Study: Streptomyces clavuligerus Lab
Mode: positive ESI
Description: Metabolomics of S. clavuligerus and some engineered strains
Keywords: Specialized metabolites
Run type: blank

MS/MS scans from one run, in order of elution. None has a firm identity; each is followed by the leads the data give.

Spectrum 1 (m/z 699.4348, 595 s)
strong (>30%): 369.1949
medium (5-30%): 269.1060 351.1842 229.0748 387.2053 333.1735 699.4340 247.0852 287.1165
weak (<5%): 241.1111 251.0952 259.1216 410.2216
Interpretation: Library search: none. Formula candidates: C36H64N2O9P+ 0.12.

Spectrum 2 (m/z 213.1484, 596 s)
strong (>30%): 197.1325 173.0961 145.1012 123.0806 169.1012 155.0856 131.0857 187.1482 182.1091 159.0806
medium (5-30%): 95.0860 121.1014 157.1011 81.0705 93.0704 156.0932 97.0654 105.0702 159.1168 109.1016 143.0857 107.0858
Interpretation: C12H21O3+; most likely C12H20O3 as [M+H]+. No structure assigned.

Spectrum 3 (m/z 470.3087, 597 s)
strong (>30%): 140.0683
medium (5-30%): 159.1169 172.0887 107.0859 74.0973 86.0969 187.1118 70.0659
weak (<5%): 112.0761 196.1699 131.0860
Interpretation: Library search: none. Formula candidates: C23H45NNaO7+ 0.15. Fragments with one fitting formula: 159.1169 C12H15+, 107.0859 C8H11+, 86.0969 C5H12N+.

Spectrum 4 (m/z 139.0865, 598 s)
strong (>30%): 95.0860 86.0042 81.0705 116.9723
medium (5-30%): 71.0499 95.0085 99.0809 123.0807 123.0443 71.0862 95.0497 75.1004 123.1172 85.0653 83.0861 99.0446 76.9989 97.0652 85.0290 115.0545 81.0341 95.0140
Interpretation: Tentative composition C7H11N2O+.

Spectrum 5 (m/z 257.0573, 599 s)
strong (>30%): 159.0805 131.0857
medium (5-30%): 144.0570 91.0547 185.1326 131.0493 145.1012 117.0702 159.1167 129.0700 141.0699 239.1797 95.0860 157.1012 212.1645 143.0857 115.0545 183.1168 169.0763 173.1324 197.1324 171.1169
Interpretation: Tentative composition C11H14O5P+. (p = 0.61)

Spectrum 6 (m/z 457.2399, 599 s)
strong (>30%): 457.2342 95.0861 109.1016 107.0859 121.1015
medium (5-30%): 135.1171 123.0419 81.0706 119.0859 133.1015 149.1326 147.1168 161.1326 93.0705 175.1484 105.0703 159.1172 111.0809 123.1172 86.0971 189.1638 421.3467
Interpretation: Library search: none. Formula candidates: C18H37N2O11+ 0.10. Fragments with one fitting formula: 109.1016 C8H13+, 107.0859 C8H11+, 95.0861 C7H11+.

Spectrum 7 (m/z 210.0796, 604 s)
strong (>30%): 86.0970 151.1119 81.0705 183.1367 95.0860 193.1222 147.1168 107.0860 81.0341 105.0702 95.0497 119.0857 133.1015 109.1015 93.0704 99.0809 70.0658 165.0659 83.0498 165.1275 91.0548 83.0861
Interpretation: Tentative composition C7H16NO4S+. This spectrum alone may not be enough to confirm it. Much of the strong signal is not assigned to this ion.

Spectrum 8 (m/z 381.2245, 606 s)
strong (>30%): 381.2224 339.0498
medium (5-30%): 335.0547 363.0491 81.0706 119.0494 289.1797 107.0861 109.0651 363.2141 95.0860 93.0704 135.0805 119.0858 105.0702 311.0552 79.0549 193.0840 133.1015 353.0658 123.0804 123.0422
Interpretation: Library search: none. No confident formula. Losses from the precursor: H2O to 363.2141. Fragments with one fitting formula: 109.0651 C7H9O+, 107.0861 C8H11+, 81.0706 C6H9+.

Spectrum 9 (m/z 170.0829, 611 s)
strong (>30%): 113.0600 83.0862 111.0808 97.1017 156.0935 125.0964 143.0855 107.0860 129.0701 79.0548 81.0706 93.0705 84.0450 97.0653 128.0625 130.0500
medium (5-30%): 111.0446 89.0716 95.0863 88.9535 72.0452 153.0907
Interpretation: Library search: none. No confident formula. Fragments with one fitting formula: 113.0600 C6H9O2+, 111.0808 C7H11O+, 83.0862 C6H11+.

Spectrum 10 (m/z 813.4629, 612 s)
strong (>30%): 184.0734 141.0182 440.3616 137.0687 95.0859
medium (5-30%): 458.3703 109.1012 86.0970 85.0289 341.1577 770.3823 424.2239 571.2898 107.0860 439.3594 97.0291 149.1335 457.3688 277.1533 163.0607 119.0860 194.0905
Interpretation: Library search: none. No confident formula. Fragments with one fitting formula: 109.1012 C8H13+, 95.0859 C7H11+, 86.0970 C5H12N+.

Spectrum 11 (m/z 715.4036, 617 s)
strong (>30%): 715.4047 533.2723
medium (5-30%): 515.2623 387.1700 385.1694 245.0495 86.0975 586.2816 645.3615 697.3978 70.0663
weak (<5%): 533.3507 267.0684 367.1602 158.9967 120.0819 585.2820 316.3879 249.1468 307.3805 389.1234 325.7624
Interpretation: C38H60NaO11+; most likely C38H60O11 as [M+Na]+. No structure assigned. (p = 0.90)

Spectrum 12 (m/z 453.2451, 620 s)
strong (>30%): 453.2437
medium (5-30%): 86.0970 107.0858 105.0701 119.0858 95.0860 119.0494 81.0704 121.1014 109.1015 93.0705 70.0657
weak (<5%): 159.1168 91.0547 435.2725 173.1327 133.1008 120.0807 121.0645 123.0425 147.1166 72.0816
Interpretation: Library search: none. No confident formula. Fragments with one fitting formula: 107.0858 C8H11+, 105.0701 C8H9+, 86.0970 C5H12N+.

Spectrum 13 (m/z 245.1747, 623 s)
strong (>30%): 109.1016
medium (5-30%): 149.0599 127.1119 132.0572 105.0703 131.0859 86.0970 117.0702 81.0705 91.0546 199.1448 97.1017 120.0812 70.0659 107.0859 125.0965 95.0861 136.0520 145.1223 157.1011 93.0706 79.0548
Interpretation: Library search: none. No confident formula. Fragments with one fitting formula: 127.1119 C8H15O+, 109.1016 C8H13+, 86.0970 C5H12N+.

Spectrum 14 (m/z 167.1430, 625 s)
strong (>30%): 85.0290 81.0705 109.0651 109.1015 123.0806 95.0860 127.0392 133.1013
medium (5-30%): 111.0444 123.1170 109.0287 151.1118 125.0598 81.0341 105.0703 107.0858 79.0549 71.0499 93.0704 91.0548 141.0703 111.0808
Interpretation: C11H19O+; most likely C11H18O as [M+H]+. No structure assigned. (p = 0.81).
Ranked candidates for C11H18O [M+H]+: 0.10 2-(4-methylcyclohex-3-en-1-yl)but-3-en-2-ol, C=CC(C)(O)C1CC=C(C)CC1; 0.04 3-[(1S)-4-methylcyclohex-3-en-1-yl]but-2-en-1-ol, CC1=CCC(C(C)=CCO)CC1; 0.04 Nopol, CC1(C)C2CC=C(CCO)C1C2; 0.82 none of these

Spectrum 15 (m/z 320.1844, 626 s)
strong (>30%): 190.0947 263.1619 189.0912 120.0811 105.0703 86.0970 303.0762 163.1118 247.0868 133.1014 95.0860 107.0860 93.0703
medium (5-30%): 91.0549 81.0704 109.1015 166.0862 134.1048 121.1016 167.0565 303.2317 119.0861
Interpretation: C18H26NO4+; most likely C18H25NO4 as [M+H]+. No structure assigned. Likely class: Carboxylic acids and derivatives. (p = 0.94)

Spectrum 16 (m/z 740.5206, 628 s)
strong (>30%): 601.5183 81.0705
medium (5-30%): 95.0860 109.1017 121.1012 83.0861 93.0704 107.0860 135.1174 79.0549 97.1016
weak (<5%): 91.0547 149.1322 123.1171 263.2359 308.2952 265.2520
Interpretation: Tentative composition C41H75NO8P+. (p = 0.77)

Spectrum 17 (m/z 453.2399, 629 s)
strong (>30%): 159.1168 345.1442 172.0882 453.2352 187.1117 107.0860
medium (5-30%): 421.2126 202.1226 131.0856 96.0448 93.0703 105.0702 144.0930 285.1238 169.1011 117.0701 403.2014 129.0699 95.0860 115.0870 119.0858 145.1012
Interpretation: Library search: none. Formula candidates: C26H33N2O5+ 0.20. Fragments with one fitting formula: 159.1168 C12H15+, 131.0856 C10H11+, 107.0860 C8H11+.

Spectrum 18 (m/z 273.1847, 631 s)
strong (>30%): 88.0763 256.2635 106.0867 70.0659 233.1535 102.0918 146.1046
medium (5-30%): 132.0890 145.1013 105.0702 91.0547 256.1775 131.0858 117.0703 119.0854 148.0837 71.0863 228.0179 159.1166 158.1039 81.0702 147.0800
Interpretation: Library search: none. No confident formula. Fragments with one fitting formula: 145.1013 C11H13+, 105.0702 C8H9+, 91.0547 C7H7+.

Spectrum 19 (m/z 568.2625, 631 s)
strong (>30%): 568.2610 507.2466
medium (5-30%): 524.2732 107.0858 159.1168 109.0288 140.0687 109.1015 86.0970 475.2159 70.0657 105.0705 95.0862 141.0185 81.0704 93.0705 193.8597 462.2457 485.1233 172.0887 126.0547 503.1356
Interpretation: [M+Na]+ of C28H39N3O8, probably COC1C=CC=C(C)C(=O)NC2=CC(=O)C(N)=C(CC(C)CC(OC)C(O)C(C)C=C(C)C1OC(N)=O)C2=O. (p = 0.76).
Ranked candidates for C28H39N3O8 [M+Na]+: 0.76 COC1C=CC=C(C)C(=O)NC2=CC(=O)C(N)=C(CC(C)CC(OC)C(O)C(C)C=C(C)C1OC(N)=O)C2=O; 0.24 none of these

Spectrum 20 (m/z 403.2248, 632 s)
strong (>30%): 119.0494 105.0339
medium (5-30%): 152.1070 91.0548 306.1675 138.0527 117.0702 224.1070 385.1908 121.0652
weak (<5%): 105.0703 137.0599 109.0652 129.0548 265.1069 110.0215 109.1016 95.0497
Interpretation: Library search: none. No confident formula. Fragments with one fitting formula: 152.1070 C9H14NO+, 117.0702 C9H9+, 91.0548 C7H7+.

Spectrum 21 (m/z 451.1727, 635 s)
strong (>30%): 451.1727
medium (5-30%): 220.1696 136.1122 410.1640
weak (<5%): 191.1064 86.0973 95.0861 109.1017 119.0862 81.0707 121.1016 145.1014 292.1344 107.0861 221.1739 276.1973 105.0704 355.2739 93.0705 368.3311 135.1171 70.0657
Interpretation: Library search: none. No confident formula. Fragments with one fitting formula: 136.1122 C9H14N+, 109.1017 C8H13+, 95.0861 C7H11+.

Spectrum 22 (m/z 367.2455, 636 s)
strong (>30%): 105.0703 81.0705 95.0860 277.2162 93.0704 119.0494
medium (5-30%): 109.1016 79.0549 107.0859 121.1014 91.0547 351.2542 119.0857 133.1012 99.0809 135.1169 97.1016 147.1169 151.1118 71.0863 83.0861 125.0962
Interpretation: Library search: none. Formula candidates: C19H36NaO5+ 0.09. Fragments with one fitting formula: 105.0703 C8H9+, 95.0860 C7H11+, 81.0705 C6H9+.
